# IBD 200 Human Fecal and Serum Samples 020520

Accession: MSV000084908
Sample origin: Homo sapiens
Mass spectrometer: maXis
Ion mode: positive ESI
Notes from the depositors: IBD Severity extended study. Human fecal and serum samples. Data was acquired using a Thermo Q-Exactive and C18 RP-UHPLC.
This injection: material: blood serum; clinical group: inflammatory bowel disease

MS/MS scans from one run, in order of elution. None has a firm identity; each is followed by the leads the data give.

{"title": "F1", "selected_ion_mz": 671.3738, "retention_time_s": 614, "peak_mz": [671.383,669.325,300.283,123.043,251.127,389.215,69.074,121.063,495.327], "rel_int": [999,45,32,32,32,31,31,30,29], "annotation": ["precursor","","C22H36+•","C5H8NaO2+","C12H20NaO4+","C17H34NaO8+","","C6H10NaO+",""]}
-> Tentative composition C36H56NaO10+.

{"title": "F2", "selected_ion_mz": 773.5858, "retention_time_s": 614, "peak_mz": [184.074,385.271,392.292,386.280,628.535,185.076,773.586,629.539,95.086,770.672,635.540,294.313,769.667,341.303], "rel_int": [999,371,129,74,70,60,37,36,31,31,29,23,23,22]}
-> Tentative composition C43H83NO8P+.

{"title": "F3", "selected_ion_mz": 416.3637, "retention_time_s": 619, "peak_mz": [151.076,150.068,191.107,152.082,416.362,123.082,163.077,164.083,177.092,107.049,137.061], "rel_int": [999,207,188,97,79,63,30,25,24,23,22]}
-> Fragments with one fitting formula: 123.082 C8H11O+. Candidate ion formulas, none certain: C24H51NO2P+, score 0.11. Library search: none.

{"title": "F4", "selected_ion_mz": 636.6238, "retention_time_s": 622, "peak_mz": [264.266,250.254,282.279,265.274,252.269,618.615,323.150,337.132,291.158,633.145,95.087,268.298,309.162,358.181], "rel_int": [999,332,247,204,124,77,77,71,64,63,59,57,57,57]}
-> Tentative composition C41H82NO3+. This scan alone may not settle the call.

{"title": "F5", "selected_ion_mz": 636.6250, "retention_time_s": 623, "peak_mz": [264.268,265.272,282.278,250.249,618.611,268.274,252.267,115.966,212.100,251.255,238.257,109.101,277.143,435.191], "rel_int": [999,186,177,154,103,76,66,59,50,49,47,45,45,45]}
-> Tentative composition C41H82NO3+. This scan alone may not settle the call.

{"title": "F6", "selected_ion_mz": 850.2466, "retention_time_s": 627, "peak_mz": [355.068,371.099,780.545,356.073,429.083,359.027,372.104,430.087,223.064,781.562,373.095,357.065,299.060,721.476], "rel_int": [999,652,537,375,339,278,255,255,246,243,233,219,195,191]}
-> Reads as siloxane background ion. This scan alone may not settle the call.

{"title": "F7", "selected_ion_mz": 369.3504, "retention_time_s": 629, "peak_mz": [147.117,161.132,95.086,109.102,135.117,119.086,105.070,133.102,81.070,93.070,107.086,175.148,121.101,91.055], "rel_int": [999,500,487,451,444,392,391,314,271,270,268,211,187,164], "annotation": ["","","C7H11+","C8H13+","C10H15+","C9H11+","C8H9+","C10H13+","C6H9+","C7H9+","C8H11+","","C9H13+","C7H7+"]}
-> The ion is C27H45+. Likely class: Steroids and steroid derivatives.

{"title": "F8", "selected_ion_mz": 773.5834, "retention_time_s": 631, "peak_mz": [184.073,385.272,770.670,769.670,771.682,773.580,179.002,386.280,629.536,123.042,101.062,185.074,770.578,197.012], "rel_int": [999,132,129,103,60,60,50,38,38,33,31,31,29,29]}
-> Tentative composition C43H83NO8P+. What was isolated is the M+1 isotope of that ion.

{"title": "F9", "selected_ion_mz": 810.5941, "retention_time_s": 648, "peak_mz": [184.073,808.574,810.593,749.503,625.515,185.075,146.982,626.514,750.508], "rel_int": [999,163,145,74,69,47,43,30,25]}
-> Tentative composition C46H85NO8P+. This scan alone may not settle the call.

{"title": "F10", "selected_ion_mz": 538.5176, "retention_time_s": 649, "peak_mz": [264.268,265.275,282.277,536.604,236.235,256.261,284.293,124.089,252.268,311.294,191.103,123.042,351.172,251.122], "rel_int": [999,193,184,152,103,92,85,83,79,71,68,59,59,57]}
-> The ion is C34H68NO3+.

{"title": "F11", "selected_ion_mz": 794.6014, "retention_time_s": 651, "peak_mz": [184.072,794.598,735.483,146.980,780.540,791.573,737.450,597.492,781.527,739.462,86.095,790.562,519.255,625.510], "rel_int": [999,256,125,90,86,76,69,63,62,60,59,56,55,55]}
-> Tentative composition C46H85NO7P+.

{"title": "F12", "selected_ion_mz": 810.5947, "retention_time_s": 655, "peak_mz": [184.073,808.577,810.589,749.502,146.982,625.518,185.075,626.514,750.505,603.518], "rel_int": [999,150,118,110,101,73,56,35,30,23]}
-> The ion is C46H85NO8P+. This scan alone may not settle the call.

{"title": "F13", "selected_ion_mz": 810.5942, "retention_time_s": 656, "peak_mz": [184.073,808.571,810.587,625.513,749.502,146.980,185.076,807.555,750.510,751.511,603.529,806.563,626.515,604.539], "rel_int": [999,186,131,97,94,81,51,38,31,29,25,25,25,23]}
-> The ion is C46H85NO8P+. This scan alone may not settle the call.

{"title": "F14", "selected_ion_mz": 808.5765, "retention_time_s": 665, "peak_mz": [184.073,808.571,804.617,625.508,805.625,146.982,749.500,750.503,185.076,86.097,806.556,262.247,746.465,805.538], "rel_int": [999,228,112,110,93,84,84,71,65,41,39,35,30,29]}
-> Tentative composition C46H81NO8P+. What was isolated is the M+2 isotope of that ion.

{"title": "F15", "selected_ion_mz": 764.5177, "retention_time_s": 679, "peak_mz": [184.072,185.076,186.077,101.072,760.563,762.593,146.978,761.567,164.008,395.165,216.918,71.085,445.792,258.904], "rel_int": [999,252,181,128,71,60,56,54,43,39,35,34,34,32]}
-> Tentative composition C43H75NO8P+. This scan alone may not settle the call.

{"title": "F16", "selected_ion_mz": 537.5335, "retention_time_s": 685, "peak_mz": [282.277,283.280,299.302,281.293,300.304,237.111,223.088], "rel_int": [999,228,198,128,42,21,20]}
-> The ion is C34H69N2O2+. This scan alone may not settle the call.

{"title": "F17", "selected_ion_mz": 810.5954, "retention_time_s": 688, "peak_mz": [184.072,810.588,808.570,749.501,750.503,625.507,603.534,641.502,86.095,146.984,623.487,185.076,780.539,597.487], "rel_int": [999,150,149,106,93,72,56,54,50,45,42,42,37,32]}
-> Tentative composition C46H85NO8P+. This scan alone may not settle the call.

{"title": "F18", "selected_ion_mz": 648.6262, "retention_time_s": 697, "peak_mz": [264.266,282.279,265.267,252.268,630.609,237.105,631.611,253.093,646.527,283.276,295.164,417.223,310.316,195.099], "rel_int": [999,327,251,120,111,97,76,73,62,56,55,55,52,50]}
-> The ion is C42H82NO3+. This scan alone may not settle the call. Much of the strong signal is not assigned to this ion.

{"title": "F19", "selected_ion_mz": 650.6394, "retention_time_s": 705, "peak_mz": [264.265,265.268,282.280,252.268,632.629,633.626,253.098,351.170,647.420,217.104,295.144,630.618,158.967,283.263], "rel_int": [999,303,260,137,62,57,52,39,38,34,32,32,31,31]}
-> Tentative composition C42H84NO3+. This scan alone may not settle the call. Much of the strong signal is not assigned to this ion.

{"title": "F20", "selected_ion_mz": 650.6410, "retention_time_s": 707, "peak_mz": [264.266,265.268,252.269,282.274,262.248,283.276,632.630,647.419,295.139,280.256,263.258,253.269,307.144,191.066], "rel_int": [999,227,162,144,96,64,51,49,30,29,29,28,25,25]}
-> The ion is C42H84NO3+. This scan alone may not settle the call.

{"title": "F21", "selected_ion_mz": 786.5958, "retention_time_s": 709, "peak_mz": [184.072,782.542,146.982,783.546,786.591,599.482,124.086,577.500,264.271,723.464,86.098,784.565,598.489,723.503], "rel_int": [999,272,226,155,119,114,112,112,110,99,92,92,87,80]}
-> The ion is C44H85NO8P+.

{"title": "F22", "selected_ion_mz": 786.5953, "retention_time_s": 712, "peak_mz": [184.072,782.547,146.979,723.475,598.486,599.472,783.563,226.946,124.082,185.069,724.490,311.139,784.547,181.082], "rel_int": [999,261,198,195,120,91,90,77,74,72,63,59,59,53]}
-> The ion is C44H85NO8P+.

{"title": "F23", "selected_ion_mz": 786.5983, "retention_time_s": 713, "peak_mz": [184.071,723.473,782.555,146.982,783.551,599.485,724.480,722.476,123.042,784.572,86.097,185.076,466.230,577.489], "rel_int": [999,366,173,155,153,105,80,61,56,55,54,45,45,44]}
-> The ion is C44H85NO8P+.

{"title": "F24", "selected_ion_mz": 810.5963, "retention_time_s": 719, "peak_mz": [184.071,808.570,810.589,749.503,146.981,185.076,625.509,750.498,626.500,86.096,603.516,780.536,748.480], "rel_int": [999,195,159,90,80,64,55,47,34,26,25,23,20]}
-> The ion is C46H85NO8P+. This scan alone may not settle the call.

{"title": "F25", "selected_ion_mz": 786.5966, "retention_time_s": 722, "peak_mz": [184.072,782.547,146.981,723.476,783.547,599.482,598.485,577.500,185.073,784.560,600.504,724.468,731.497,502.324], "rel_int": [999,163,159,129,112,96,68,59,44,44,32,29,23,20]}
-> The ion is C44H85NO8P+.

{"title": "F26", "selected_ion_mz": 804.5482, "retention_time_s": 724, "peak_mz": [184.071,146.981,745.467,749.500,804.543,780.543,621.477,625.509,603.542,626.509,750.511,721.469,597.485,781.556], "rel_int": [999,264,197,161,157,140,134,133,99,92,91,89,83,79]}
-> Tentative composition C46H79NO8P+.

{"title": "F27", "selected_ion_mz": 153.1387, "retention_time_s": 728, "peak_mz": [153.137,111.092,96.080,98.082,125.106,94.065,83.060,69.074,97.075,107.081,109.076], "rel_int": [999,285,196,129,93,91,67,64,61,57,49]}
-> Mass differences fit C3H6 to 111.092, C3H9N to 94.065. Fragments with one fitting formula: 111.092 C6H11N2+, 109.076 C6H9N2+, 96.080 C6H10N+, 94.065 C6H8N+, 83.060 C4H7N2+. No confident formula. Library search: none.

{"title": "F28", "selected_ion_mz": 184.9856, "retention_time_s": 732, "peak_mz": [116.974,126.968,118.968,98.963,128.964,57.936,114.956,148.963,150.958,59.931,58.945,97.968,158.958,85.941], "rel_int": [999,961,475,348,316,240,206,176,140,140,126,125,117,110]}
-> Reads as inorganic or metal-containing ion.

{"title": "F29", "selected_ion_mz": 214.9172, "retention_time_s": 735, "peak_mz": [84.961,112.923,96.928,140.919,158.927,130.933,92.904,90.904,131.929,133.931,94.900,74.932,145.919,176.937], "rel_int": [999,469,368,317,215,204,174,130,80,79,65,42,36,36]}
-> Reads as inorganic or metal-containing ion.
